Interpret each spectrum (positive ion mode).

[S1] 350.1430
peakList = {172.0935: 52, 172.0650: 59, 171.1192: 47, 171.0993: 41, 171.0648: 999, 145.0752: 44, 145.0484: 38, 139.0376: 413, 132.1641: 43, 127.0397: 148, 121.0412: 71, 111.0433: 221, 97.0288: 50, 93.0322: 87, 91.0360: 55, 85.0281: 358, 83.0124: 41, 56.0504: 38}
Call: C14H24NO9+; most likely C14H20O9 as [M+NH4]+. No structure assigned. A better scan would help confirm this. Elutes at 199 s.
Annotated peaks: m/z 171.0648 C8H11O4+ loss of C6H13NO5; m/z 127.0397 C6H7O3+; m/z 111.0433 C6H7O2+; m/z 97.0288 C5H5O2+; m/z 85.0281 C4H5O2+; m/z 83.0124 C4H3O2+
Ranked candidates for C14H20O9 [M+NH4]+: Koaburaside, COc1cc(OC2OC(CO)C(O)C(O)C2O)cc(OC)c1O 28%; COc1ccc(O)c(OC2OC(CO)C(O)C(O)C2O)c1OC 11%; COc1cc(OC2OC(CO)C(O)C(O)C2O)cc(O)c1OC 8%; COc1cccc(OOC2OC(CO)C(O)C(O)C2O)c1OC 3%; none of these 50%

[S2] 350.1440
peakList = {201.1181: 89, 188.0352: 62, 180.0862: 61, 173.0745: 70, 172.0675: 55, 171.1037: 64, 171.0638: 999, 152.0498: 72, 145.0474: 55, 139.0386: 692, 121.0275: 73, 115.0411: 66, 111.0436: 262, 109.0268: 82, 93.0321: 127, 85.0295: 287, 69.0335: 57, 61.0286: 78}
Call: The ion is C14H24NO9+. A better scan would help confirm this. Elutes at 199 s.

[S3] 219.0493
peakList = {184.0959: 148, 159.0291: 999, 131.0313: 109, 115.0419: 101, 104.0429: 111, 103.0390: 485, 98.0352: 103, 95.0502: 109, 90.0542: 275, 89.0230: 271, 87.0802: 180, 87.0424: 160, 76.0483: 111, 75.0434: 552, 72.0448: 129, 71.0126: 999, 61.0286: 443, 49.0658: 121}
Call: C8H11O7+; most likely C8H10O7 as [M+H]+. No structure assigned. Elutes at 200 s.
Annotated peaks: m/z 159.0291 C6H7O5+ loss of C2H4O2; m/z 103.0390 C4H7O3+ loss of C4H4O4; m/z 89.0230 C3H5O3+ loss of C5H6O4; m/z 87.0802 C5H11O+ loss of C3O6; m/z 75.0434 C3H7O2+ loss of C5H4O5; m/z 71.0126 C3H3O2+ loss of C5H8O5; m/z 61.0286 C2H5O2+ loss of C6H6O5

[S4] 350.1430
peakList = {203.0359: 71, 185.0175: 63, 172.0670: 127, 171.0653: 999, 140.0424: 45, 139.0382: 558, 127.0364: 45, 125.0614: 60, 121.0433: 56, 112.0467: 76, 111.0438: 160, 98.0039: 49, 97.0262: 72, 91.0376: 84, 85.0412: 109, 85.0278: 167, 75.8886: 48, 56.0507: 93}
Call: C14H24NO9+; most likely C14H20O9 as [M+NH4]+. No structure assigned. A better scan would help confirm this. Elutes at 202 s.
Annotated peaks: m/z 171.0653 C8H11O4+ loss of C6H13NO5; m/z 139.0382 C7H7O3+; m/z 111.0438 C6H7O2+; m/z 85.0278 C4H5O2+
Ranked candidates for C14H20O9 [M+NH4]+: Koaburaside, COc1cc(OC2OC(CO)C(O)C(O)C2O)cc(OC)c1O 28%; COc1ccc(O)c(OC2OC(CO)C(O)C(O)C2O)c1OC 11%; COc1cc(OC2OC(CO)C(O)C(O)C2O)cc(O)c1OC 8%; COc1cccc(OOC2OC(CO)C(O)C(O)C2O)c1OC 3%; none of these 50%

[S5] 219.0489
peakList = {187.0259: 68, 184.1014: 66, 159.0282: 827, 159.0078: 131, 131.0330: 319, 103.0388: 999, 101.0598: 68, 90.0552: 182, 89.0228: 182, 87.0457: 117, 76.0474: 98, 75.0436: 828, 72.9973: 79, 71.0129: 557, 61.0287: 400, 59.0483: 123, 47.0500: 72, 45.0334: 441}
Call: C8H11O7+; most likely C8H10O7 as [M+H]+. No structure assigned. Elutes at 207 s.
Annotated peaks: m/z 159.0282 C6H7O5+ loss of C2H4O2; m/z 131.0330 C5H7O4+ loss of C3H4O3; m/z 103.0388 C4H7O3+ loss of C4H4O4; m/z 101.0598 C5H9O2+ loss of C3H2O5; m/z 89.0228 C3H5O3+ loss of C5H6O4; m/z 75.0436 C3H7O2+ loss of C5H4O5; m/z 71.0129 C3H3O2+ loss of C5H8O5; m/z 61.0287 C2H5O2+ loss of C6H6O5; m/z 59.0483 C3H7O+ loss of C5H4O6; m/z 47.0500 C2H7O+ loss of C6H4O6; m/z 45.0334 C2H5O+ loss of C6H6O6

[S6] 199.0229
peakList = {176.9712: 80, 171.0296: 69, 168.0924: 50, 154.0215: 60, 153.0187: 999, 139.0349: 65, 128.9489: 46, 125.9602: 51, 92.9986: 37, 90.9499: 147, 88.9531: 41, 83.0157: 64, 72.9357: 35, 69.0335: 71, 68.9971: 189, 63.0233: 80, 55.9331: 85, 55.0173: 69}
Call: C8H7O6+; most likely C8H6O6 as [M+H]+. No structure assigned. Elutes at 206 s.
Annotated peaks: m/z 153.0187 C7H5O4+ loss of CH2O2; m/z 69.0335 C4H5O+ loss of C4H2O5; m/z 68.9971 C3HO2+ loss of C5H6O4; m/z 63.0233 C5H3+ loss of C3H4O6; m/z 55.0173 C3H3O+ loss of C5H4O5
Ranked candidates for C8H6O6 [M+H]+: 2,2,5,7-tetrahydroxy-1-benzofuran-3-one, O=C1c2cc(O)cc(O)c2OC1(O)O 12%; 1,4-benzodioxine-2,3,5,6-tetrol, OC1=C(O)Oc2c(ccc(O)c2O)O1 4%; none of these 84%

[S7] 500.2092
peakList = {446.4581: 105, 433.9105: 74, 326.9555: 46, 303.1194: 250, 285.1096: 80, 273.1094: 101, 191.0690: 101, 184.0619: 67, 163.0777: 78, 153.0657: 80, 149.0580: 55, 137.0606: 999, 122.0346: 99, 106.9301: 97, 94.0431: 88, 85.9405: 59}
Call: Ion formula probably C23H34NO11+. A better scan would help confirm this. Elutes at 227 s.

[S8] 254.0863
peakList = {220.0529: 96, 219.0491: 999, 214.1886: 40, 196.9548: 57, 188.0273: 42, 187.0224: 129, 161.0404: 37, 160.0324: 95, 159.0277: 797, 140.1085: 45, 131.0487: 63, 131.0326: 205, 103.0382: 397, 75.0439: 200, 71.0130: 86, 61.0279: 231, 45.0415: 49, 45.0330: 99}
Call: Ion formula probably C8H16NO8+. A better scan would help confirm this. Elutes at 211 s.
Annotated peaks: m/z 219.0491 C8H11O7+ loss of H2O + NH3; m/z 187.0224 C7H7O6+ loss of CH9NO2; m/z 159.0277 C6H7O5+ loss of C2H9NO3; m/z 103.0382 C4H7O3+ loss of C4H9NO5; m/z 75.0439 C3H7O2+ loss of C5H9NO6; m/z 71.0130 C3H3O2+ loss of C5H13NO6; m/z 61.0279 C2H5O2+ loss of C6H11NO6; m/z 45.0330 C2H5O+

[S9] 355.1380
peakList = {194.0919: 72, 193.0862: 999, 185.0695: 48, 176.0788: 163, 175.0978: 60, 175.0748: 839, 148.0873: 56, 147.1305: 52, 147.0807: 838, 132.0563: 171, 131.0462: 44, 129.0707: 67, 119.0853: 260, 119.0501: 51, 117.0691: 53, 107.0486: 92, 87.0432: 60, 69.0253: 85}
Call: C17H23O8+; most likely C17H22O8 as [M+H]+. No structure assigned. Elutes at 252 s.
Annotated peaks: m/z 193.0862 C11H13O3+ loss of C6H10O5; m/z 175.0748 C11H11O2+ loss of C6H12O6; m/z 147.0807 C10H11O+; m/z 132.0563 C9H8O+•; m/z 119.0853 C9H11+; m/z 117.0691 C9H9+; m/z 107.0486 C7H7O+; m/z 87.0432 C4H7O2+
Ranked candidates for C17H22O8 [M+H]+: CC1CC(=O)c2c(O)cccc2C1OC1OC(CO)C(O)C(O)C1O 10%; Cc1ccc(OC2OC(CO)C(O)C(O)C2O)c2c1CC(C)OC2=O (in silico) 3%; none of these 87%

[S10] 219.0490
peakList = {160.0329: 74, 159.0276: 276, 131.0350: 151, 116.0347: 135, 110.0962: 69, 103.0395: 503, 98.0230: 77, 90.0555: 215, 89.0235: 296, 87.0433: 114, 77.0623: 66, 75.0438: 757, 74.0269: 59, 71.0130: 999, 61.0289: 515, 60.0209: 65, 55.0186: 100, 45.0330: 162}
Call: C8H11O7+; most likely C8H10O7 as [M+H]+. No structure assigned. Elutes at 201 s.
Annotated peaks: m/z 159.0276 C6H7O5+ loss of C2H4O2; m/z 103.0395 C4H7O3+ loss of C4H4O4; m/z 89.0235 C3H5O3+ loss of C5H6O4; m/z 87.0433 C4H7O2+ loss of C4H4O5; m/z 75.0438 C3H7O2+ loss of C5H4O5; m/z 71.0130 C3H3O2+ loss of C5H8O5; m/z 61.0289 C2H5O2+ loss of C6H6O5; m/z 55.0186 C3H3O+ loss of C5H8O6; m/z 45.0330 C2H5O+ loss of C6H6O6

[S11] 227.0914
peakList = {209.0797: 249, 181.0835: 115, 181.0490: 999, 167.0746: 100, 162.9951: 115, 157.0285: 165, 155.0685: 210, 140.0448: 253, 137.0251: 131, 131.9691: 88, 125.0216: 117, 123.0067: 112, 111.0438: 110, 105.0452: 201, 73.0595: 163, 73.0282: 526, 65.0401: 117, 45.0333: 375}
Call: The ion is C11H15O5+. A better scan would help confirm this. Elutes at 249 s.
Annotated peaks: m/z 209.0797 C11H13O4+ loss of H2O; m/z 181.0490 C9H9O4+ loss of C2H6O; m/z 111.0438 C6H7O2+ loss of C5H8O3; m/z 73.0282 C3H5O2+ loss of C8H10O3; m/z 45.0333 C2H5O+ loss of C9H10O4
Ranked candidates for C11H14O5 [M+H]+: COc1cc(C(=O)CCO)cc(OC)c1O 31%; none of these 69%

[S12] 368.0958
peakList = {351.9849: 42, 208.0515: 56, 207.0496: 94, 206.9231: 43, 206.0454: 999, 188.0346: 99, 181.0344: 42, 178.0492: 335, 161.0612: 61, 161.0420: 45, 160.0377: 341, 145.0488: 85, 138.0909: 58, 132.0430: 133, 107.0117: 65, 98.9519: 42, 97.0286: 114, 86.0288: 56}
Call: The ion is C16H18NO9+. A better scan would help confirm this. Elutes at 227 s.

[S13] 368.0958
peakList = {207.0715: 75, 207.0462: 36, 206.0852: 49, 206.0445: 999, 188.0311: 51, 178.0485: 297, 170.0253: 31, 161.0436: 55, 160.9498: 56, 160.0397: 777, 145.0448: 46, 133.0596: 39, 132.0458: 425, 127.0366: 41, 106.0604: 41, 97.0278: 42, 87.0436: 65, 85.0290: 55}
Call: C16H18NO9+; most likely C16H17NO9 as [M+H]+. No structure assigned. A better scan would help confirm this. Elutes at 227 s.
Annotated peaks: m/z 206.0445 C10H8NO4+ loss of C6H10O5; m/z 160.0397 C9H6NO2+; m/z 97.0278 C5H5O2+; m/z 87.0436 C4H7O2+; m/z 85.0290 C4H5O2+
Ranked candidates for C16H17NO9 [M+H]+: Xanthurenate-8-O-glucoside, O=C(O)c1cc(O)c2cccc(OC3OC(CO)C(O)C(O)C3O)c2n1 17%; O=C(O)c1cc(OC2OC(CO)C(O)C(O)C2O)c2cccc(O)c2n1 3%; none of these 80%

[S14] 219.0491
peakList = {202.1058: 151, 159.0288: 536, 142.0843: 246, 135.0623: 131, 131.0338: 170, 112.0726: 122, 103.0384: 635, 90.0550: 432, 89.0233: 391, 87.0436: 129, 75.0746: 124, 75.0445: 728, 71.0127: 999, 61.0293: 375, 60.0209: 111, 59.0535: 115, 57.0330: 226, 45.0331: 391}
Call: C8H11O7+; most likely C8H10O7 as [M+H]+. No structure assigned. Elutes at 201 s.
Annotated peaks: m/z 159.0288 C6H7O5+ loss of C2H4O2; m/z 131.0338 C5H7O4+ loss of C3H4O3; m/z 103.0384 C4H7O3+ loss of C4H4O4; m/z 89.0233 C3H5O3+ loss of C5H6O4; m/z 87.0436 C4H7O2+ loss of C4H4O5; m/z 75.0445 C3H7O2+ loss of C5H4O5; m/z 71.0127 C3H3O2+ loss of C5H8O5; m/z 61.0293 C2H5O2+ loss of C6H6O5; m/z 57.0330 C3H5O+ loss of C5H6O6; m/z 45.0331 C2H5O+ loss of C6H6O6

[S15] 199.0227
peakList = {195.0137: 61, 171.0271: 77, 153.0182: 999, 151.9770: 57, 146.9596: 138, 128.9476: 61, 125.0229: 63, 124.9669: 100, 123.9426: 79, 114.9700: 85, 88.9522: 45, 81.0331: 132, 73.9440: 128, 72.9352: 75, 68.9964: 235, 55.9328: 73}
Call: C8H7O6+; most likely C8H6O6 as [M+H]+. No structure assigned. Elutes at 205 s.
Annotated peaks: m/z 153.0182 C7H5O4+ loss of CH2O2; m/z 125.0229 C6H5O3+ loss of C2H2O3; m/z 81.0331 C5H5O+ loss of C3H2O5; m/z 68.9964 C3HO2+ loss of C5H6O4

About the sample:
Species: Nepenthes x ventrata
MS platform: Bruker Daltonics maXis series
Preparation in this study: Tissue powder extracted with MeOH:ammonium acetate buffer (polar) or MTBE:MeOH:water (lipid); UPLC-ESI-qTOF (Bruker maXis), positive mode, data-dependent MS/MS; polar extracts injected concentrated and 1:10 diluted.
Sample metadata: material: leaf blade; time: 72 h; extract: polar (methanol buffer); treatment: fed Drosophila melanogaster; method: concentrated injection, positive mode
Dataset: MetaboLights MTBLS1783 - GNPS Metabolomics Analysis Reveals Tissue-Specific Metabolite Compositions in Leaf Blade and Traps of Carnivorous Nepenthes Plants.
Tags: GNPS Metabolomics MetaboLights
Accession: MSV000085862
